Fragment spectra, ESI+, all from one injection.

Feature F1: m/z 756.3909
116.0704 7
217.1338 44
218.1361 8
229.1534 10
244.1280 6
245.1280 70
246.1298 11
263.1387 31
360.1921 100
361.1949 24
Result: Ion formula probably C37H54N7O10+. RT 175 s.
Fragment ions: 116.0704 C5H10NO2+; 217.1338 C13H17N2O+; 229.1534 C11H21N2O3+; 245.1280 C14H17N2O2+; 263.1387 C14H19N2O3+

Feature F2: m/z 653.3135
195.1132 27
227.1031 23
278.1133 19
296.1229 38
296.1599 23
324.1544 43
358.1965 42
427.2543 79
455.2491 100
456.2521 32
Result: Formula candidates: C41H41N4O4+ (score 0.13, explains 100%). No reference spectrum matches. RT 195 s.

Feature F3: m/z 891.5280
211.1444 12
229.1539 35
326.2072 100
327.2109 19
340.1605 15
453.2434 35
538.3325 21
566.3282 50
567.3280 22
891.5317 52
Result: [M+H]+ of C42H70N10O11; a weak lead is CCC(C)C(NC(=O)C(CC(N)=O)NC(=O)C(CCC(N)=O)NC(=O)C1CCCN1C(=O)C(N)CC(C)C)C(=O)N1CCCC1C(=O)N1CCCC1C(=O)NC(CC(C)C)C(=O)O or something close to it. RT 229 s.
Possible structures for C42H70N10O11 [M+H]+ (probability): CCC(C)C(NC(=O)C(CC(N)=O)NC(=O)C(CCC(N)=O)NC(=O)C1CCCN1C(=O)C(N)CC(C)C)C(=O)N1CCCC1C(=O)N1CCCC1C(=O)NC(CC(C)C)C(=O)O (13%); not listed (87%)
Fragment ions: 211.1444 C11H19N2O2+; 891.5317 precursor

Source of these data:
Source given for the study: environmental samples
Acquired on: maXis
Preparation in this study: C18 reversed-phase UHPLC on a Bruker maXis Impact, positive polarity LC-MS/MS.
Run details: setting: cave; material: bacterial isolate
Study: Cave Bacteria Metabolic Profiling
Tags: Cave Bacteria
MassIVE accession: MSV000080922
